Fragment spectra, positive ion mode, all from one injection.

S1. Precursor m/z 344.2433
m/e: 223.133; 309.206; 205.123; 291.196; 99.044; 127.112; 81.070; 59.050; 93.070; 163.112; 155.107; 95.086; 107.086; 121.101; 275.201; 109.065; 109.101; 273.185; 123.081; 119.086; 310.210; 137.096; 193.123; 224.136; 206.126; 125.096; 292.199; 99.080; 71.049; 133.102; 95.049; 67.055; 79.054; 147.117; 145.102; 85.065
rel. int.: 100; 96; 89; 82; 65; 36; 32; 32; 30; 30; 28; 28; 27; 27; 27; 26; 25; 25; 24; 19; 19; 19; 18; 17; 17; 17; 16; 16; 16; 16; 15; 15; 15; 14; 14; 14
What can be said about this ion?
Likely formula C18H30O5 ([M+NH4]+, ion C18H34NO5+). Elutes at 228 s.
Peaks:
  309.206 = C18H29O4+
  291.196 = C18H27O3+
  273.185 = C18H25O2+
  163.112 = C11H15O+
  155.107 = C9H15O2+
  147.117 = C11H15+
  145.102 = C11H13+
  137.096 = C9H13O+
  133.102 = C10H13+
  127.112 = C8H15O+
  125.096 = C8H13O+
  123.081 = C8H11O+
  121.101 = C9H13+
  119.086 = C9H11+
  109.101 = C8H13+
  109.065 = C7H9O+
  107.086 = C8H11+
  99.080 = C6H11O+
  99.044 = C5H7O2+
  95.086 = C7H11+
  95.049 = C6H7O+
  93.070 = C7H9+
  85.065 = C5H9O+
  81.070 = C6H9+
  79.054 = C6H7+
  71.049 = C4H7O+
  67.055 = C5H7+
  59.050 = C3H7O+

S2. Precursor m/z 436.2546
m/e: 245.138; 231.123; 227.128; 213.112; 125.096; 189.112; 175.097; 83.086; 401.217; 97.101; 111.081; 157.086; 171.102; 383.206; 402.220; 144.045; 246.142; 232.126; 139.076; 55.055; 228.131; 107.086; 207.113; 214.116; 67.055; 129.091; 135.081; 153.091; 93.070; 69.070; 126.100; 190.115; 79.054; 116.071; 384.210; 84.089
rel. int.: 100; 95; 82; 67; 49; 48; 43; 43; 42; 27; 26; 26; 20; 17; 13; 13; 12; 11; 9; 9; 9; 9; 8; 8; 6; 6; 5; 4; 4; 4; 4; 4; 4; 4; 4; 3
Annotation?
Tentative composition C20H38NO9+. Elutes at 228 s.
Peaks:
  401.217 = C20H33O8+
  383.206 = C20H31O7+
  245.138 = C12H21O5+
  231.123 = C11H19O5+
  227.128 = C12H19O4+
  213.112 = C11H17O4+
  189.112 = C9H17O4+
  175.097 = C8H15O4+
  171.102 = C9H15O3+
  157.086 = C8H13O3+
  153.091 = C9H13O2+
  139.076 = C8H11O2+
  135.081 = C9H11O+
  129.091 = C7H13O2+
  125.096 = C8H13O+
  111.081 = C7H11O+
  107.086 = C8H11+
  97.101 = C7H13+
  93.070 = C7H9+
  83.086 = C6H11+
  69.070 = C5H9+
  67.055 = C5H7+
  55.055 = C4H7+

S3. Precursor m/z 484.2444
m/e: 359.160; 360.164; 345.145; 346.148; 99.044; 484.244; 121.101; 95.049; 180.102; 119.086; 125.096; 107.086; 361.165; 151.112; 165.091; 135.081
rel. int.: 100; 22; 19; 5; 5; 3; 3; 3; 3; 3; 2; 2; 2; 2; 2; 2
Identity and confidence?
Likely formula C26H33N3O6 ([M+H]+, ion C26H34N3O6+). This scan alone may not settle the call. Elutes at 229 s.
Peaks:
  484.244 = C26H34N3O6+ precursor
  359.160 = C19H23N2O5+
  345.145 = C18H21N2O5+
  99.044 = C5H7O2+

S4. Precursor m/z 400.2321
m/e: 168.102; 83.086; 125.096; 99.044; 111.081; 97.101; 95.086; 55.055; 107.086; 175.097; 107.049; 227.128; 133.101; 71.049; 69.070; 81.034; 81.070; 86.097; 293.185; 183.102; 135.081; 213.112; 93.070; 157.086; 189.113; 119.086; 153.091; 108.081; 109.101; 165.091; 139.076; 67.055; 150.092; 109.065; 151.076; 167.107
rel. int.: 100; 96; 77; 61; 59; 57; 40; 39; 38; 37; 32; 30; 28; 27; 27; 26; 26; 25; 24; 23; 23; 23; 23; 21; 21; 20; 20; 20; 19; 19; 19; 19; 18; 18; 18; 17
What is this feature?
Tentative composition C20H34NO7+. This scan alone may not settle the call. Elutes at 229 s.
Peaks:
  227.128 = C12H19O4+
  213.112 = C11H17O4+
  189.113 = C9H17O4+
  183.102 = C10H15O3+
  175.097 = C8H15O4+
  168.102 = C9H14NO2+
  167.107 = C10H15O2+
  165.091 = C10H13O2+
  157.086 = C8H13O3+
  153.091 = C9H13O2+
  151.076 = C9H11O2+
  150.092 = C9H12NO+
  139.076 = C8H11O2+
  135.081 = C9H11O+
  133.101 = C10H13+
  125.096 = C8H13O+
  119.086 = C9H11+
  111.081 = C7H11O+
  109.101 = C8H13+
  109.065 = C7H9O+
  107.086 = C8H11+
  107.049 = C7H7O+
  99.044 = C5H7O2+
  97.101 = C7H13+
  95.086 = C7H11+
  93.070 = C7H9+
  83.086 = C6H11+
  81.070 = C6H9+
  81.034 = C5H5O+
  71.049 = C4H7O+
  69.070 = C5H9+
  67.055 = C5H7+
  55.055 = C4H7+

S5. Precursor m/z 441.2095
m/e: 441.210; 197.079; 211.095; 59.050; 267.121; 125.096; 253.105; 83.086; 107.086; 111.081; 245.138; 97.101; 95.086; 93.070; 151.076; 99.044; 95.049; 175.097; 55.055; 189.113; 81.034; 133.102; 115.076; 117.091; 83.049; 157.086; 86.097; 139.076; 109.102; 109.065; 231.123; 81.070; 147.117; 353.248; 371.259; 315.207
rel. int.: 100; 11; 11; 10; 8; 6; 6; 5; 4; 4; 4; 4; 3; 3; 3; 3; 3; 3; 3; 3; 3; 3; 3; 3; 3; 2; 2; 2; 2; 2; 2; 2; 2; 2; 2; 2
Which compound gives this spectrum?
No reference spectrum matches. No formula scored well. Low-mass fragments fit 157.086 C8H13O3+, 147.117 C11H15+, 139.076 C8H11O2+, 133.102 C10H13+, 125.096 C8H13O+, 117.091 C6H13O2+, 115.076 C6H11O2+, 111.081 C7H11O+, 109.102 C8H13+, 109.065 C7H9O+, 107.086 C8H11+, 99.044 C5H7O2+, 97.101 C7H13+, 95.086 C7H11+, 95.049 C6H7O+, 93.070 C7H9+, 86.097 C5H12N+, 83.086 C6H11+, 83.049 C5H7O+, 81.070 C6H9+, 81.034 C5H5O+, 59.050 C3H7O+, 55.055 C4H7+. Elutes at 229 s.

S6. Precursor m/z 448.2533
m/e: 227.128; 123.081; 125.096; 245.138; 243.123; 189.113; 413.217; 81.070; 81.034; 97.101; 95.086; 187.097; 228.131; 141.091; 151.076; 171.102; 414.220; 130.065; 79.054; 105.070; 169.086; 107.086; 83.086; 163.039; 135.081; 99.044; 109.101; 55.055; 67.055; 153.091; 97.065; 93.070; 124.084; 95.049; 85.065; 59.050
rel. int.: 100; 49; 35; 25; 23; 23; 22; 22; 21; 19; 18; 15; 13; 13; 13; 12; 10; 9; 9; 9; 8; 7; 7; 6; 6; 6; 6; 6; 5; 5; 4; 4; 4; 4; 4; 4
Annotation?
Tentative composition C21H38NO9+. Elutes at 230 s.
Peaks:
  413.217 = C21H33O8+
  245.138 = C12H21O5+
  243.123 = C12H19O5+
  227.128 = C12H19O4+
  189.113 = C9H17O4+
  187.097 = C9H15O4+
  171.102 = C9H15O3+
  169.086 = C9H13O3+
  163.039 = C9H7O3+
  153.091 = C9H13O2+
  151.076 = C9H11O2+
  141.091 = C8H13O2+
  135.081 = C9H11O+
  125.096 = C8H13O+
  123.081 = C8H11O+
  109.101 = C8H13+
  107.086 = C8H11+
  105.070 = C8H9+
  99.044 = C5H7O2+
  97.101 = C7H13+
  97.065 = C6H9O+
  95.086 = C7H11+
  93.070 = C7H9+
  83.086 = C6H11+
  81.070 = C6H9+
  81.034 = C5H5O+
  79.054 = C6H7+
  67.055 = C5H7+
  55.055 = C4H7+

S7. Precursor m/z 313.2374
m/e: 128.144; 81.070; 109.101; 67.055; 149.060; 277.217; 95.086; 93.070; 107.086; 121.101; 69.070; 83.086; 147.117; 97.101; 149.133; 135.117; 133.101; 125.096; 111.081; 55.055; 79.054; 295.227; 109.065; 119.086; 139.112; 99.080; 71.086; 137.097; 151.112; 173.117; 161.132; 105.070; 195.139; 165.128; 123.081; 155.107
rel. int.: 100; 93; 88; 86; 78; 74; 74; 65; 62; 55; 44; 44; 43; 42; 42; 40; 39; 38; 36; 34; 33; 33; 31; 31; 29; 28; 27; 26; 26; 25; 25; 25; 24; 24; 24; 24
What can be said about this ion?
Likely formula C18H32O4 ([M+H]+, ion C18H33O4+). Elutes at 232 s.
Peaks:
  295.227 = C18H31O3+
  277.217 = C18H29O2+
  195.139 = C12H19O2+
  173.117 = C9H17O3+
  165.128 = C11H17O+
  161.132 = C12H17+
  155.107 = C9H15O2+
  151.112 = C10H15O+
  149.133 = C11H17+
  149.060 = C9H9O2+
  147.117 = C11H15+
  139.112 = C9H15O+
  137.097 = C9H13O+
  135.117 = C10H15+
  133.101 = C10H13+
  125.096 = C8H13O+
  123.081 = C8H11O+
  121.101 = C9H13+
  119.086 = C9H11+
  111.081 = C7H11O+
  109.101 = C8H13+
  109.065 = C7H9O+
  107.086 = C8H11+
  105.070 = C8H9+
  99.080 = C6H11O+
  97.101 = C7H13+
  95.086 = C7H11+
  93.070 = C7H9+
  83.086 = C6H11+
  81.070 = C6H9+
  79.054 = C6H7+
  71.086 = C5H11+
  69.070 = C5H9+
  67.055 = C5H7+
  55.055 = C4H7+

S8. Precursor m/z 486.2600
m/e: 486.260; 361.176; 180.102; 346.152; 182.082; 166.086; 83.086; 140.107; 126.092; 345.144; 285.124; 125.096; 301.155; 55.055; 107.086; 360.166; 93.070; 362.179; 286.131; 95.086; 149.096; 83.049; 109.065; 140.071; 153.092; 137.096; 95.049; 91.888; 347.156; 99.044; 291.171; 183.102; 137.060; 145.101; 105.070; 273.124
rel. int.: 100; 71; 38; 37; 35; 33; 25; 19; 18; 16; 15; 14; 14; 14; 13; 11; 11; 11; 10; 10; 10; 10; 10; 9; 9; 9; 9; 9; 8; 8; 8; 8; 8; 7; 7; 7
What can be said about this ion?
Likely formula C26H35N3O6 ([M+H]+, ion C26H36N3O6+). Elutes at 232 s.
Peaks:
  486.260 = C26H36N3O6+ precursor
  361.176 = C19H25N2O5+
  346.152 = C18H22N2O5+•
  345.144 = C18H21N2O5+
  301.155 = C17H21N2O3+
  291.171 = C16H23N2O3+
  286.131 = C16H18N2O3+•
  285.124 = C16H17N2O3+
  273.124 = C15H17N2O3+
  183.102 = C10H15O3+
  182.082 = C9H12NO3+
  180.102 = C10H14NO2+
  166.086 = C9H12NO2+
  153.092 = C9H13O2+
  149.096 = C10H13O+
  145.101 = C11H13+
  140.107 = C8H14NO+
  140.071 = C7H10NO2+
  137.096 = C9H13O+
  137.060 = C8H9O2+
  126.092 = C7H12NO+
  125.096 = C8H13O+
  109.065 = C7H9O+
  107.086 = C8H11+
  105.070 = C8H9+
  99.044 = C5H7O2+
  95.086 = C7H11+
  95.049 = C6H7O+
  93.070 = C7H9+
  83.086 = C6H11+
  83.049 = C5H7O+
  55.055 = C4H7+

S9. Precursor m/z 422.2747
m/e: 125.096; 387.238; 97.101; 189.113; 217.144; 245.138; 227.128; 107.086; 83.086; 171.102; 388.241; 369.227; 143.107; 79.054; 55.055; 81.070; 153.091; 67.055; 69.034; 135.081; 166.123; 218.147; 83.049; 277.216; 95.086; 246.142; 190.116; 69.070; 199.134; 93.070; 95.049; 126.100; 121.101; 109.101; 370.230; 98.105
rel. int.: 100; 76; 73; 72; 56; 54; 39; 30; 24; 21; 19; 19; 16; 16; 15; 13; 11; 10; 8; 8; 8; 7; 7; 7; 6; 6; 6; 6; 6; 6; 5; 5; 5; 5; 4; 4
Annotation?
Tentative composition C20H40NO8+. Elutes at 232 s.
Peaks:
  387.238 = C20H35O7+
  369.227 = C20H33O6+
  277.216 = C18H29O2+
  245.138 = C12H21O5+
  227.128 = C12H19O4+
  217.144 = C11H21O4+
  199.134 = C11H19O3+
  189.113 = C9H17O4+
  171.102 = C9H15O3+
  166.123 = C10H16NO+
  153.091 = C9H13O2+
  143.107 = C8H15O2+
  135.081 = C9H11O+
  125.096 = C8H13O+
  121.101 = C9H13+
  109.101 = C8H13+
  107.086 = C8H11+
  97.101 = C7H13+
  95.086 = C7H11+
  95.049 = C6H7O+
  93.070 = C7H9+
  83.086 = C6H11+
  83.049 = C5H7O+
  81.070 = C6H9+
  79.054 = C6H7+
  69.070 = C5H9+
  69.034 = C4H5O+
  67.055 = C5H7+
  55.055 = C4H7+

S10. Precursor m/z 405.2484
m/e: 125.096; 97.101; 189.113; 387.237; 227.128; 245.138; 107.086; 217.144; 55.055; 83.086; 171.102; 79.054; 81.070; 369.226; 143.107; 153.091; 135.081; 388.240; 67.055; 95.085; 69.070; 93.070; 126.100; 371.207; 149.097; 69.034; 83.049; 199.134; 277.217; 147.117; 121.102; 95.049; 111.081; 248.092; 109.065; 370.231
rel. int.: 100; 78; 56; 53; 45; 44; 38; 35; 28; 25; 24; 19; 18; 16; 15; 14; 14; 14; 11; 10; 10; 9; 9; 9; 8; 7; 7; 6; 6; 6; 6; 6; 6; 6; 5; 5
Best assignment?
Tentative composition C20H37O8+. Elutes at 233 s.
Peaks:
  387.237 = C20H35O7+
  371.207 = C19H31O7+
  369.226 = C20H33O6+
  277.217 = C18H29O2+
  245.138 = C12H21O5+
  227.128 = C12H19O4+
  217.144 = C11H21O4+
  199.134 = C11H19O3+
  189.113 = C9H17O4+
  171.102 = C9H15O3+
  153.091 = C9H13O2+
  149.097 = C10H13O+
  147.117 = C11H15+
  143.107 = C8H15O2+
  135.081 = C9H11O+
  125.096 = C8H13O+
  121.102 = C9H13+
  111.081 = C7H11O+
  109.065 = C7H9O+
  107.086 = C8H11+
  97.101 = C7H13+
  95.085 = C7H11+
  95.049 = C6H7O+
  93.070 = C7H9+
  83.086 = C6H11+
  83.049 = C5H7O+
  81.070 = C6H9+
  79.054 = C6H7+
  69.070 = C5H9+
  69.034 = C4H5O+
  67.055 = C5H7+
  55.055 = C4H7+

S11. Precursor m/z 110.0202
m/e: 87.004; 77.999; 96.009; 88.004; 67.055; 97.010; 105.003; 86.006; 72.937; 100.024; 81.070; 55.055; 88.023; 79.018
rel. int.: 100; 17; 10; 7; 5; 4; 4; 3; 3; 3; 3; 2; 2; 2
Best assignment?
Reads as magnesium adduct ion (MgC2H4N3O+). This scan alone may not settle the call. Elutes at 234 s.

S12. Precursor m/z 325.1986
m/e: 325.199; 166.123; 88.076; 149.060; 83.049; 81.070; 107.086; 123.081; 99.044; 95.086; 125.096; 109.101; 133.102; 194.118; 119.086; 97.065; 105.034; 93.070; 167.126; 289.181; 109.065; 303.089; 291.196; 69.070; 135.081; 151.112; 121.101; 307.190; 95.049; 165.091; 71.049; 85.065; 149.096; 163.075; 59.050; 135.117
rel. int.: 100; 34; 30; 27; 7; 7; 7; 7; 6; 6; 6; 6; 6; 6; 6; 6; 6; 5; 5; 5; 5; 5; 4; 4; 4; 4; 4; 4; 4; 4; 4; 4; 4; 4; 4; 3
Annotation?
Likely formula C16H30O5 ([M+Na]+, ion C16H30NaO5+). Another ion of the same compound would help confirm this. Elutes at 236 s.
Peaks:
  325.199 = C16H30NaO5+ precursor
  165.091 = C10H13O2+
  163.075 = C10H11O2+
  151.112 = C10H15O+
  149.096 = C10H13O+
  149.060 = C9H9O2+
  135.117 = C10H15+
  135.081 = C9H11O+
  133.102 = C10H13+
  125.096 = C8H13O+
  123.081 = C8H11O+
  121.101 = C9H13+
  119.086 = C9H11+
  109.101 = C8H13+
  109.065 = C7H9O+
  107.086 = C8H11+
  105.034 = C7H5O+
  99.044 = C5H7O2+
  97.065 = C6H9O+
  95.086 = C7H11+
  95.049 = C6H7O+
  93.070 = C7H9+
  85.065 = C5H9O+
  83.049 = C5H7O+
  81.070 = C6H9+
  71.049 = C4H7O+
  69.070 = C5H9+
  59.050 = C3H7O+

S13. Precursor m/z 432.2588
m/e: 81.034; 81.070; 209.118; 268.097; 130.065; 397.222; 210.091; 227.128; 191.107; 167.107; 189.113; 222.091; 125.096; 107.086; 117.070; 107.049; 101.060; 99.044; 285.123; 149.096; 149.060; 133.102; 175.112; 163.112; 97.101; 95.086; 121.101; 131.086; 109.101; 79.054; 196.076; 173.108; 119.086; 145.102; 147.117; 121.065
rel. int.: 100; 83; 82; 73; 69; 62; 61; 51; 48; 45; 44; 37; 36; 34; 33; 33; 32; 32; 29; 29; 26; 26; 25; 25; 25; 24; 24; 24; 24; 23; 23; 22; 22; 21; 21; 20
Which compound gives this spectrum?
Tentative composition C21H38NO8+. Elutes at 237 s.
Peaks:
  397.222 = C21H33O7+
  227.128 = C12H19O4+
  222.091 = C15H12NO+
  210.091 = C14H12NO+
  209.118 = C12H17O3+
  196.076 = C13H10NO+
  191.107 = C12H15O2+
  189.113 = C9H17O4+
  175.112 = C12H15O+
  167.107 = C10H15O2+
  163.112 = C11H15O+
  149.096 = C10H13O+
  149.060 = C9H9O2+
  147.117 = C11H15+
  145.102 = C11H13+
  133.102 = C10H13+
  131.086 = C10H11+
  125.096 = C8H13O+
  121.101 = C9H13+
  121.065 = C8H9O+
  119.086 = C9H11+
  117.070 = C9H9+
  109.101 = C8H13+
  107.086 = C8H11+
  107.049 = C7H7O+
  101.060 = C5H9O2+
  99.044 = C5H7O2+
  97.101 = C7H13+
  95.086 = C7H11+
  81.070 = C6H9+
  81.034 = C5H5O+
  79.054 = C6H7+

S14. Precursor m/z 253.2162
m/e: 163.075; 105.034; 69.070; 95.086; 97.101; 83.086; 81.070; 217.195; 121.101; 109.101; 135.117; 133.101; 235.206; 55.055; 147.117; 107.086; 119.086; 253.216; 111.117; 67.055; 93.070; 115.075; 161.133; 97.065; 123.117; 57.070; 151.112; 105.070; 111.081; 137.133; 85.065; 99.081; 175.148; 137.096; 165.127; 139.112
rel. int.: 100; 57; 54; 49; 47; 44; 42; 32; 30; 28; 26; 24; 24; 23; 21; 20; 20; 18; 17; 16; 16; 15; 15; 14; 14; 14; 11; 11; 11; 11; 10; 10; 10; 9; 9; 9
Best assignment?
Composition C16H29O2+; not identified further. Elutes at 238 s.
Peaks:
  253.216 = C16H29O2+ precursor
  235.206 = C16H27O+
  217.195 = C16H25+
  175.148 = C13H19+
  165.127 = C11H17O+
  151.112 = C10H15O+
  139.112 = C9H15O+
  137.133 = C10H17+
  137.096 = C9H13O+
  135.117 = C10H15+
  133.101 = C10H13+
  123.117 = C9H15+
  121.101 = C9H13+
  119.086 = C9H11+
  115.075 = C6H11O2+
  111.117 = C8H15+
  111.081 = C7H11O+
  109.101 = C8H13+
  107.086 = C8H11+
  105.070 = C8H9+
  99.081 = C6H11O+
  97.101 = C7H13+
  97.065 = C6H9O+
  95.086 = C7H11+
  93.070 = C7H9+
  85.065 = C5H9O+
  83.086 = C6H11+
  81.070 = C6H9+
  69.070 = C5H9+
  67.055 = C5H7+
  57.070 = C4H9+
  55.055 = C4H7+

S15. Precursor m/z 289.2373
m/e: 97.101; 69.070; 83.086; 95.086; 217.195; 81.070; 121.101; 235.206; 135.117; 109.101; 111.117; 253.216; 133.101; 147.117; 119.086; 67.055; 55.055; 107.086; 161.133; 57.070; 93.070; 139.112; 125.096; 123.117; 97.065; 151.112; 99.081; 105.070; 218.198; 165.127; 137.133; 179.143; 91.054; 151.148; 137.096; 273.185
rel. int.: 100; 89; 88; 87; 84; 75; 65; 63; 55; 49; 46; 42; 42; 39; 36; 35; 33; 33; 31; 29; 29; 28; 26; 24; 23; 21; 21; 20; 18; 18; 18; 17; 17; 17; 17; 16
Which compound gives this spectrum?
Likely formula C16H32O4 ([M+H]+, ion C16H33O4+). Likely class: Fatty Acyls. Elutes at 239 s.
Peaks:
  253.216 = C16H29O2+
  235.206 = C16H27O+
  217.195 = C16H25+
  151.148 = C11H19+
  151.112 = C10H15O+
  147.117 = C11H15+
  139.112 = C9H15O+
  137.133 = C10H17+
  137.096 = C9H13O+
  135.117 = C10H15+
  133.101 = C10H13+
  125.096 = C8H13O+
  123.117 = C9H15+
  121.101 = C9H13+
  119.086 = C9H11+
  111.117 = C8H15+
  109.101 = C8H13+
  107.086 = C8H11+
  105.070 = C8H9+
  99.081 = C6H11O+
  97.101 = C7H13+
  97.065 = C6H9O+
  95.086 = C7H11+
  93.070 = C7H9+
  91.054 = C7H7+
  83.086 = C6H11+
  81.070 = C6H9+
  69.070 = C5H9+
  67.055 = C5H7+
  57.070 = C4H9+
  55.055 = C4H7+
Possible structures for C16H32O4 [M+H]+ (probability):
  0.13 10,16-dihydroxyhexadecanoic acid, O=C(O)CCCCCCCCC(O)CCCCCCO
  0.05 9,16-dihydroxy-palmitic acid, O=C(O)CCCCCCCC(O)CCCCCCCO
  0.03 11,16-dihydroxyhexadecanoic acid, O=C(O)CCCCCCCCCC(O)CCCCCO
  0.79 none of these

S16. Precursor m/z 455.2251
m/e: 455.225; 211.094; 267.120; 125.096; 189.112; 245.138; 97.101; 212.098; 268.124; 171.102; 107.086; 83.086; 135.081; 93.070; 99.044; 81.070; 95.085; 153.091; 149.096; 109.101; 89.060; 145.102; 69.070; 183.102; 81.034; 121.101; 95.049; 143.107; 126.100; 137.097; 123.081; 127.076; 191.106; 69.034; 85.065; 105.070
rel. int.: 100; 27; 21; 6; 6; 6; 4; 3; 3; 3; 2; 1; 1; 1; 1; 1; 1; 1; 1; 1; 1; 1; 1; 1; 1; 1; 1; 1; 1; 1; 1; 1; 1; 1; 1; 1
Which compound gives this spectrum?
Tentative composition C21H36NaO9+. Elutes at 239 s.
Peaks:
  455.225 = C21H36NaO9+ precursor
  267.120 = C12H20NaO5+
  245.138 = C12H21O5+
  211.094 = C9H16NaO4+
  189.112 = C9H17O4+
  171.102 = C9H15O3+
  135.081 = C9H11O+
  125.096 = C8H13O+
  107.086 = C8H11+
  97.101 = C7H13+
  93.070 = C7H9+
  83.086 = C6H11+
